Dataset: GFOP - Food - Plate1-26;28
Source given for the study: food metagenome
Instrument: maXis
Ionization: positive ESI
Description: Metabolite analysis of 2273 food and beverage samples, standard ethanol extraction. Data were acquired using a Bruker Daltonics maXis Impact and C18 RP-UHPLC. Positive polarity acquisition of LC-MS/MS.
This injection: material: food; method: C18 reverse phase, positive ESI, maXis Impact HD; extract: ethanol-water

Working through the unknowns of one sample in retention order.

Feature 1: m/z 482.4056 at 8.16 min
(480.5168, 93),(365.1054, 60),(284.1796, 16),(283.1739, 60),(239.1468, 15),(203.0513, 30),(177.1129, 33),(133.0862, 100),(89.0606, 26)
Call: The ion is C25H56NO7+. A better scan would help confirm this.

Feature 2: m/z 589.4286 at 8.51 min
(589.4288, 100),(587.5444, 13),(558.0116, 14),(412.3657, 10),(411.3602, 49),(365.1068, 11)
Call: Ion C30H62NaO9+, likely [M+Na]+ of C30H62O9; structure open. Another ion of the same compound would help confirm this. Estimated probability 0.77.

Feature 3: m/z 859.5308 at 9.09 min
(857.5083, 3),(856.5082, 5),(601.5095, 10),(600.5078, 43),(599.5038, 100) "C39H67O4+",(598.4924, 27),(597.4891, 52),(541.4645, 3),(365.1078, 4),(337.2754, 9) "C21H37O3+",(283.0205, 22),(263.2378, 10) "C18H31O+",(245.2304, 4),(95.0867, 4) "C7H11+"
Call: Tentatively the lipid PI 36:4 (C45H79O13P, [M+H]+). Estimated probability 0.57.

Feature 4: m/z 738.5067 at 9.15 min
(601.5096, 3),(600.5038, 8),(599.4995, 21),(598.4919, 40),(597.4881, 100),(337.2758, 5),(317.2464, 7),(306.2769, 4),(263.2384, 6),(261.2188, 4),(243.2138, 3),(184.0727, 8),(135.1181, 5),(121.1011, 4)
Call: The ion is C41H73NO8P+.

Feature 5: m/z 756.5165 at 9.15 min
(599.4948, 11),(598.4899, 46),(597.4877, 100),(337.2733, 5) "C21H37O3+",(335.2589, 4),(317.2496, 7) "C21H33O2+",(304.2621, 4),(263.2384, 4) "C18H31O+",(261.2219, 6) "C18H29O+",(184.0745, 46) "C5H15NO4P+"
Call: Tentatively the lipid PE 36:4;O (C41H74NO9P, [M+H]+). Estimated probability 0.61.

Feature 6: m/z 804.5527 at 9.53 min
(804.5508, 100) "C44H80NNaO8P+ (precursor)",(747.4827, 7),(746.4811, 28),(745.4771, 62) "C41H71NaO8P+ (C3H9N lost)",(623.4919, 6),(622.4880, 30),(621.4852, 68),(600.5053, 11),(599.5045, 23),(465.2402, 5),(184.0740, 14),(164.9923, 5) "C2H7NaO5P+",(146.9824, 72) "C2H5NaO4P+",(86.0975, 6) "C5H12N+"
Call: Tentatively the lipid PC 36:4 (C44H80NO8P, [M+Na]+). Estimated probability 0.60.

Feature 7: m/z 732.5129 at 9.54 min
(714.5055, 3),(575.4960, 8),(574.4931, 43),(573.4869, 100) "C37H65O4+ (C2H10NO5P lost)",(335.2570, 4),(317.2474, 8) "C21H33O2+",(313.2743, 4),(304.2659, 5) "C20H34NO+",(261.2212, 7) "C18H29O+",(239.2352, 4),(184.0739, 19) "C5H15NO4P+",(135.1165, 4) "C10H15+"
Call: Ion formula probably C39H75NO9P+. Estimated probability 0.61.

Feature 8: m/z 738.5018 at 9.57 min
(602.5234, 26),(601.5195, 100) "C37H70NaO4+ (C2H4NO4P lost)",(599.5068, 3),(339.2910, 3),(337.2753, 4) "C21H37O3+",(308.2960, 3),(306.2801, 11) "C20H36NO+",(265.2528, 5),(263.2378, 5) "C18H31O+"
Call: Ion C39H74NNaO8P+, likely [M+Na]+ of C39H74NO8P; structure open. Estimated probability 0.83.

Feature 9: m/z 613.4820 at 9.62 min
(613.4840, 100) "C39H65O5+ (precursor)",(595.4674, 11),(337.2773, 12),(336.2630, 11),(335.2586, 41) "C21H35O3+",(333.2437, 17) "C21H33O3+",(261.2217, 28) "C18H29O+",(259.2059, 16) "C18H27O+",(149.1344, 12),(147.1176, 11) "C11H15+",(135.1198, 11),(133.1055, 14),(121.1034, 10),(119.0869, 11) "C9H11+"
Call: Ion C39H65O5+, likely [M+H]+ of C39H64O5; structure open. A better scan would help confirm this. Estimated probability 0.91.

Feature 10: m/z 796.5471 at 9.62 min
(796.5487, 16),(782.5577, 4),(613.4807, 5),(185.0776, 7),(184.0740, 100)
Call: Ion formula probably C42H80NNaO9P+. Estimated probability 0.64.

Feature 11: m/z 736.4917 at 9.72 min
(601.5189, 51) "C39H69O4+ (C2H2NO4P lost)",(599.5003, 11),(597.4802, 21),(596.4769, 54),(595.4719, 100),(575.4968, 9),(337.2747, 10) "C21H37O3+",(307.2825, 9),(306.2798, 81) "C20H36NO+",(184.0736, 24) "C5H15NO4P+",(164.0088, 15),(135.1187, 8),(121.1024, 11) "C9H13+",(95.0870, 9)
Call: The ion is C41H71NO8P+. Estimated probability 0.99.

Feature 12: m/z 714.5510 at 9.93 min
(696.5410, 7) "C40H74NO8+ (H2O lost)",(576.5092, 16),(575.5035, 43) "C37H67O4+ (C3H9NO5 lost)",(535.4929, 9),(534.4891, 20) "C34H64NO3+ (C6H12O6 lost)",(518.4926, 6) "C34H64NO2+ (C6H12O7 lost)",(517.4819, 10),(516.4783, 25) "C34H62NO2+ (C6H14O7 lost)",(504.4796, 6) "C33H62NO2+",(280.2638, 14) "C18H34NO+",(272.2589, 7) "C16H34NO2+",(263.2557, 21),(262.2536, 100) "C18H32N+",(250.2536, 10) "C17H32N+"
Call: Tentatively the lipid HexCer 34:2;O3 (C40H75NO9, [M+H]+). Estimated probability 0.54.

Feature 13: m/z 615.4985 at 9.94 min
(615.4968, 100) "C39H67O5+ (precursor)",(598.4919, 11),(597.4893, 14) "C39H65O4+ (H2O lost)",(541.4756, 9),(523.4604, 7),(338.2760, 13),(337.2760, 43) "C21H37O3+",(335.2587, 39) "C21H35O3+",(261.2202, 18),(163.1506, 7),(135.1185, 13),(123.1166, 9) "C9H15+",(119.0848, 8),(109.1017, 17) "C8H13+"
Call: Ion formula probably C39H67O5+. This spectrum alone may not be enough to confirm it. Estimated probability 0.63.

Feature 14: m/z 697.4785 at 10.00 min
(695.4666, 12),(600.5070, 37),(599.5034, 94) "C39H67O4+ (H3PO4 lost)",(598.4955, 12) "C39H66O4+•",(597.4868, 52) "C39H65O4+ (H5O4P lost)",(518.4972, 12),(517.4771, 8),(516.4750, 13),(337.2754, 20) "C21H37O3+",(280.2605, 8),(263.2389, 26) "C18H31O+",(262.2534, 100),(245.2281, 11) "C18H29+",(95.0871, 10)
Call: The ion is C39H70O8P+. Likely class: Glycerophospholipids. Estimated probability 0.94.

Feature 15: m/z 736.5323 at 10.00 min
(736.5349, 100) "C42H75NO7P+ (precursor)",(717.4443, 2),(620.4758, 1),(619.4764, 2) "C41H63O4+ (CH12NO3P lost)",(601.5182, 6) "C39H69O4+ (C3H6NO3P lost)",(600.5082, 1),(599.5012, 2),(598.4890, 1),(597.4865, 2),(574.4842, 1) "C36H64NO4+ (C6H11O3P lost)",(308.2956, 1) "C20H38NO+",(306.2786, 6) "C20H36NO+",(184.0737, 3) "C5H15NO4P+",(164.0066, 1)
Call: Ion formula probably C42H75NO7P+. A better scan would help confirm this. Estimated probability 0.69.

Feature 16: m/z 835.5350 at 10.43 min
(577.5107, 10),(576.5085, 46),(575.5037, 100) "C37H67O4+",(313.2750, 5) "C19H37O3+",(263.2378, 5) "C18H31O+",(239.2366, 5) "C16H31O+"
Call: Tentatively the lipid PI 34:2 (C43H79O13P, [M+H]+). Estimated probability 0.64.

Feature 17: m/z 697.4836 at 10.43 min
(603.5284, 6),(601.5120, 14),(600.5076, 47),(599.5042, 100) "C39H67O4+ (H3PO4 lost)",(598.4867, 6),(597.4877, 8) "C39H65O4+ (H5O4P lost)",(559.4686, 9),(365.1062, 26),(337.2756, 21) "C21H37O3+",(263.2383, 16) "C18H31O+",(155.0114, 7) "C3H8O5P+",(151.1508, 7),(123.1191, 10),(121.1046, 6)
Call: Tentatively the lipid PA 36:4 (C39H69O8P, [M+H]+). A better scan would help confirm this. Estimated probability 0.56.

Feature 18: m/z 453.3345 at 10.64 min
(453.3337, 13) "C28H46NaO3+ (precursor)",(205.0489, 4),(188.0404, 12),(187.0374, 100) "C9H8NaO3+"
Call: Ion formula probably C28H46NaO3+. Estimated probability 0.58.
Chance of each structure for C28H46O3 [M+Na]+: Cc1c(O)cc2c(c1C=O)OC(C)(CCCC(C)CCCC(C)CCCC(C)C)CC2 (11%) | Cc1cc(O)c(C=O)c2c1OC(C)(CCCC(C)CCCC(C)CCCC(C)C)CC2 (10%) | CC(=O)c1c(O)ccc2c1OC(C)(CCCC(C)CCCC(C)CCCC(C)C)CC2 (6%) | CC(=O)c1cc2c(cc1O)OC(C)(CCCC(C)CCCC(C)CCCC(C)C)CC2 (4%) | something else (69%)

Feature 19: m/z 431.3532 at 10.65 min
(431.3521, 19) "C28H47O3+ (precursor)",(429.3241, 8),(428.3462, 9),(217.1233, 11) "C14H17O2+",(207.1019, 21) "C12H15O3+",(203.1027, 14),(193.0870, 16) "C11H13O3+",(179.0701, 9) "C10H11O3+",(168.0746, 10),(167.0703, 100) "C9H11O3+",(165.0899, 23),(165.0571, 29),(151.0764, 49) "C9H11O2+",(137.0605, 12) "C8H9O2+"
Call: Ion formula probably C28H47O3+. Estimated probability 0.72.
Chance of each structure for C28H46O3 [M+H]+: CC1=C(C)C2=C(CCC(C)(CCCC(C)CCCC(C)CCCC(C)C)O2)C(=O)C1=O (11%) | CC(=CCC1=C(O)C(C)=C(C)C(=O)C1=O)CCCC(C)CCCC(C)CCCC(C)C (6%) | Cc1c(O)cc2c(c1C)OC(C)(CCCC(C)CCCC(C)CCCC(C)C)CC2=O (5%) | Cc1c(O)cc2c(c1C=O)OC(C)(CCCC(C)CCCC(C)CCCC(C)C)CC2 (3%) | something else (75%)

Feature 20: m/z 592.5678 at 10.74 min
(590.3995, 5),(590.0591, 3),(365.1071, 6),(329.3254, 9),(328.3216, 37) "C20H42NO2+",(327.3120, 4),(326.3050, 21) "C20H40NO2+",(312.3055, 4),(311.3118, 23),(310.3115, 100) "C20H40NO+",(309.2988, 14),(308.2948, 56) "C20H38NO+"
Call: [M+H]+ of C38H73NO3; a weak lead is 2-(octadecanoylamino)ethyl (Z)-octadec-9-enoate, CCCCCCCCC=CCCCCCCCC(=O)OCCNC(=O)CCCCCCCCCCCCCCCCC or something close to it. Estimated probability 0.56.
Chance of each structure for C38H73NO3 [M+H]+: 2-(octadecanoylamino)ethyl (Z)-octadec-9-enoate, CCCCCCCCC=CCCCCCCCC(=O)OCCNC(=O)CCCCCCCCCCCCCCCCC (56%) | N-(2-hydroxyethyl)-N-[(Z)-octadec-9-enoyl]octadecanamide, CCCCCCCCC=CCCCCCCCC(=O)N(CCO)C(=O)CCCCCCCCCCCCCCCCC (8%) | something else (36%)

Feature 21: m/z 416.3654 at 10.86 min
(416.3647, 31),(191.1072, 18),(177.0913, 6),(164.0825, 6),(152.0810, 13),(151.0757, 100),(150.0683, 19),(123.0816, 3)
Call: Candidate ion formulas, none certain: C24H51NO2P+ (score 0.12, explains 73%). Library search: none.

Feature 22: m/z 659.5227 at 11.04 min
(659.5251, 100) "C39H72NaO6+ (precursor)",(599.5109, 8),(580.5473, 5),(579.5336, 8),(577.5278, 11),(381.3012, 14),(377.2567, 5),(355.2859, 7) "C21H39O4+",(341.3052, 7) "C21H41O3+"
Call: Ion formula probably C39H72NaO6+.

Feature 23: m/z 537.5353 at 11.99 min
(537.5400, 6) "C34H69N2O2+ (precursor)",(300.3094, 5),(299.3066, 23) "C18H39N2O+",(283.2823, 19),(282.2804, 100) "C18H36NO+",(281.2948, 14) "C18H37N2+"
Call: [M+H]+ of C34H68N2O2; a weak lead is N-[2-(hexadecanoylamino)ethyl]hexadecanamide, CCCCCCCCCCCCCCCC(=O)NCCNC(=O)CCCCCCCCCCCCCCC or something close to it. Likely class: Fatty Acyls. Estimated probability 0.68.
Chance of each structure for C34H68N2O2 [M+H]+: N-[2-(hexadecanoylamino)ethyl]hexadecanamide, CCCCCCCCCCCCCCCC(=O)NCCNC(=O)CCCCCCCCCCCCCCC (68%) | something else (32%)

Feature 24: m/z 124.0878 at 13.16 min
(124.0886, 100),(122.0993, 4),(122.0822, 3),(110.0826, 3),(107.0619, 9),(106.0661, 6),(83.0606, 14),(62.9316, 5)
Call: The ion is C6H10N3+.

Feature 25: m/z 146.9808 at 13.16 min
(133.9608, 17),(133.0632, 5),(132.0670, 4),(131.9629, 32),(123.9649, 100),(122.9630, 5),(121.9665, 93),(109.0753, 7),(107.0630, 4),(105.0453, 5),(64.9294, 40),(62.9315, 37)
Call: Reads as inorganic or metal-containing ion. Estimated probability 0.80.

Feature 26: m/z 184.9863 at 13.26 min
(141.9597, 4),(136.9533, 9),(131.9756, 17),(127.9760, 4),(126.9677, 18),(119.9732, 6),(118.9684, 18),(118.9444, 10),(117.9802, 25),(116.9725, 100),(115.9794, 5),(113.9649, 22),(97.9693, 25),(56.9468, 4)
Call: Reads as inorganic or metal-containing ion. Estimated probability 0.80.
